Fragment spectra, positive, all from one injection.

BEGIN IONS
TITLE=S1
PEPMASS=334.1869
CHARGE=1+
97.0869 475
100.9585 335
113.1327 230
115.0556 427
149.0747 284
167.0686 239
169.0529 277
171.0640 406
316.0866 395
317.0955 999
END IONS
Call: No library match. Formula: undetermined. Small ions: 113.1327 C8H17+. Eluted at 0.3 min.

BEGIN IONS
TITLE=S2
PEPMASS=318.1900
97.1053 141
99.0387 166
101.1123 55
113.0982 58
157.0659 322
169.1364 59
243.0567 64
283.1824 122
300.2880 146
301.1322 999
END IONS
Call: Composition C15H28NO6+; not identified further. This scan alone may not settle the call. Some main peaks are unassigned, so the spectrum may be mixed. Eluted at 0.4 min.

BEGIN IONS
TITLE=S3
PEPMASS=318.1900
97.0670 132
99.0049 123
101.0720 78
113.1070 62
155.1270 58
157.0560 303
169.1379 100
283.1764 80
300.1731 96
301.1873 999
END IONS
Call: Composition C15H28NO6+; not identified further. This scan alone may not settle the call. Eluted at 0.8 min.

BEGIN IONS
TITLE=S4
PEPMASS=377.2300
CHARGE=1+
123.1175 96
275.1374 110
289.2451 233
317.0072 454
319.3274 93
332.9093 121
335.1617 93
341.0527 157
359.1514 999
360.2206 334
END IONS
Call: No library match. Formula: undetermined. Small ions: 123.1175 C9H15+. Eluted at 0.8 min.

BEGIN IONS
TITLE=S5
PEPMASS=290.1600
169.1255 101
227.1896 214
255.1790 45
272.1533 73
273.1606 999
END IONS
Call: Composition C13H24NO6+; not identified further. This scan alone may not settle the call. Some main peaks are unassigned, so the spectrum may be mixed. Eluted at 0.9 min.

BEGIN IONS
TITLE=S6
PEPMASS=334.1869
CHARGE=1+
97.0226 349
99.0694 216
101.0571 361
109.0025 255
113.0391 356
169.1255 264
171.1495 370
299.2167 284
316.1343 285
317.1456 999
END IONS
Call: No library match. Formula: undetermined. Small ions: 171.1495 C9H19N2O+, 113.0391 C9H5+. Eluted at 1.1 min.

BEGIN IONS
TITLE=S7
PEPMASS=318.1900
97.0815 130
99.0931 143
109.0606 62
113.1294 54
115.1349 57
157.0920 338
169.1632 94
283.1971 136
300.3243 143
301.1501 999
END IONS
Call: Composition C15H28NO6+; not identified further. This scan alone may not settle the call. Eluted at 1.2 min.

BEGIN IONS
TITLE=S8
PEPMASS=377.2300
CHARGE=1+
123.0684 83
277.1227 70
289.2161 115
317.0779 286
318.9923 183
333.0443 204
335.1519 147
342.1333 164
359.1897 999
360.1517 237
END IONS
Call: Tentative composition C20H34NaO5+. This scan alone may not settle the call. Some main peaks are unassigned, so the spectrum may be mixed. Eluted at 1.4 min.

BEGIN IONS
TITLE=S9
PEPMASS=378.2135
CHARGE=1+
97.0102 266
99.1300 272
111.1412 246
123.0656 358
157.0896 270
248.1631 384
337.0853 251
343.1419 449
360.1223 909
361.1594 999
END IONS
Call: Tentative composition C17H32NO8+. This scan alone may not settle the call. Some main peaks are unassigned, so the spectrum may be mixed. Eluted at 1.6 min.

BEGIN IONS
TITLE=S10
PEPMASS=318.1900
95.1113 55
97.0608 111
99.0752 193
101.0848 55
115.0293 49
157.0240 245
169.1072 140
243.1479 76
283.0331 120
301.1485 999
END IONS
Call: Composition C15H28NO6+; not identified further. This scan alone may not settle the call. Some main peaks are unassigned, so the spectrum may be mixed. Eluted at 1.6 min.

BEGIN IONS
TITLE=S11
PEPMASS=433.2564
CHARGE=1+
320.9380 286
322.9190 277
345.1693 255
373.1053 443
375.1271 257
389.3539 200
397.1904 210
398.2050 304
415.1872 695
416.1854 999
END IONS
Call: Tentative composition C23H38NaO6+. Some main peaks are unassigned, so the spectrum may be mixed. Eluted at 2.0 min.

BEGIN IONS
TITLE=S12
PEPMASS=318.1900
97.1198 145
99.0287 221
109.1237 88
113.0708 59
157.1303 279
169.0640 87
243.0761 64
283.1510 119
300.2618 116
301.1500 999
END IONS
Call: Composition C15H28NO6+; not identified further. This scan alone may not settle the call. Eluted at 2.0 min.

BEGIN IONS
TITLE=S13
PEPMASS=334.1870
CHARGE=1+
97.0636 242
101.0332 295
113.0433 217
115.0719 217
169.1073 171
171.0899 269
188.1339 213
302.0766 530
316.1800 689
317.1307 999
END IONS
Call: Composition C15H28NO7+; not identified further. This scan alone may not settle the call. Some main peaks are unassigned, so the spectrum may be mixed. Eluted at 2.1 min.

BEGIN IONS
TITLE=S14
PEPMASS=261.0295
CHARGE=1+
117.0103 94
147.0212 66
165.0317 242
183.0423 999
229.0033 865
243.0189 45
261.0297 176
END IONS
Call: Likely metal adduct ion. Eluted at 2.3 min.

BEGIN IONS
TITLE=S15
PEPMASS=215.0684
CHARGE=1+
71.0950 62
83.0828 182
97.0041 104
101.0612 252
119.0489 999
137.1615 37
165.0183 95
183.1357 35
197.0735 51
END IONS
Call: Tentative composition C11H12NaO3+. This scan alone may not settle the call. Eluted at 2.4 min.

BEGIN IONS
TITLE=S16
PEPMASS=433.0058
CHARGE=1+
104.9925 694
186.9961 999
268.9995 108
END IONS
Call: Reads as salt cluster ion (C10H15O10Na6+). Eluted at 2.5 min.

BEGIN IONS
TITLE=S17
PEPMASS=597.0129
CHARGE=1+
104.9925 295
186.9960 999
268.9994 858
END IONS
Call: Reads as salt cluster ion (C14H21O14Na8+). Eluted at 2.5 min.

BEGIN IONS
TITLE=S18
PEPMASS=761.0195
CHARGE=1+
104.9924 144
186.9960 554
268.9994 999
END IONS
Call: Reads as salt cluster ion (C18H27O18Na10+). Eluted at 2.5 min.

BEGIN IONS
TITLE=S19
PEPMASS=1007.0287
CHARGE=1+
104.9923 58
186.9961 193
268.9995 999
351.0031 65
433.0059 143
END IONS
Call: Reads as salt cluster ion (C24H36O24Na13+). Eluted at 2.6 min.

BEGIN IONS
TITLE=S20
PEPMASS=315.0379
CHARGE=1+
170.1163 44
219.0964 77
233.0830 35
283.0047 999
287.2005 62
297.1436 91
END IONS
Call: Tentative composition C7H18NaO8P2+. This scan alone may not settle the call. Eluted at 2.6 min.

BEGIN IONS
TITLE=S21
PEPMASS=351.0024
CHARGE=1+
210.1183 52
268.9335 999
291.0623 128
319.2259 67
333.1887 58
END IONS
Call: Reads as salt cluster ion (C8H12O8Na5+). This scan alone may not settle the call. Eluted at 2.9 min.

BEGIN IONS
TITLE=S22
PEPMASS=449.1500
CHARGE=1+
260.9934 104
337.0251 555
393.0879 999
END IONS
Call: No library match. Candidate ion formulas, none certain: C20H25N4O6S+ (100% of fragment height). Top candidate: [M+H]+ of C20H24N4O6S. Assuming C20H25N4O6S+: peaks explained: 393.0879 C16H17N4O6S+, 337.0251 C12H9N4O6S+. Neutral losses: C4H8 to 393.0879. Eluted at 2.9 min.

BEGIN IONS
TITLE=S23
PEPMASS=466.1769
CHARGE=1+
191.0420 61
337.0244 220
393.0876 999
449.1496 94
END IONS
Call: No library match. Formula: undetermined. Eluted at 3.1 min.

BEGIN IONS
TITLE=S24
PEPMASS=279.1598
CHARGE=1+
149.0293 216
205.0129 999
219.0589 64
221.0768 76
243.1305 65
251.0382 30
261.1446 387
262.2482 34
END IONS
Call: Composition C16H23O4+; not identified further. This scan alone may not settle the call. Some main peaks are unassigned, so the spectrum may be mixed. Eluted at 3.2 min.

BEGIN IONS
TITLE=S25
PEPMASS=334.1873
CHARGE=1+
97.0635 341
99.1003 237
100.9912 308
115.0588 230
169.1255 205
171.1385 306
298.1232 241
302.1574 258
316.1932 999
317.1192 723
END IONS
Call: Tentative composition C15H28NO7+. This scan alone may not settle the call. Eluted at 3.4 min.

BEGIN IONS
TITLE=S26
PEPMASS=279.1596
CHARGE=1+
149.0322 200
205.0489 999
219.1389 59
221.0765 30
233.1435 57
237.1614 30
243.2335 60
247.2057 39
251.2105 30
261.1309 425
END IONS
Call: Tentative composition C16H23O4+. This scan alone may not settle the call. Some main peaks are unassigned, so the spectrum may be mixed. Eluted at 3.8 min.

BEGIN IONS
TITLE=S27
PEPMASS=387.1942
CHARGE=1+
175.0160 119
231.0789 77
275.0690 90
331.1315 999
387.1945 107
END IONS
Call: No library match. Candidate ion formulas, none certain: C19H32O6P+ (100% of fragment height). Neutral losses: C4H8 to 331.1315. Eluted at 3.9 min.

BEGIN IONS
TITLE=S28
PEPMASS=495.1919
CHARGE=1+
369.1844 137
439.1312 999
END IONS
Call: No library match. Candidate ion formulas, none certain: C30H27N2O5+ (80% of fragment height). Neutral losses: C4H8 to 439.1312. Eluted at 3.9 min.

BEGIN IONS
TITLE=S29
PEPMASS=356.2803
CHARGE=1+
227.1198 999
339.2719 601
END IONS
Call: Composition C20H38NO4+; not identified further. This scan alone may not settle the call. Some main peaks are unassigned, so the spectrum may be mixed. Eluted at 3.9 min.

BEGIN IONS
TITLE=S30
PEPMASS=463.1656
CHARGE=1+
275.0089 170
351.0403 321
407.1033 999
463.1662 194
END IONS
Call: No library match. Candidate ion formulas, none certain: C20H33O8P2+ (100% of fragment height). Neutral losses: C4H8 to 407.1033. Eluted at 4.1 min.

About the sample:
MS platform: LTQ Velos ETD
Run type: pooled QC
Method: LC-MS/MS lipidomics, positive mode
Project: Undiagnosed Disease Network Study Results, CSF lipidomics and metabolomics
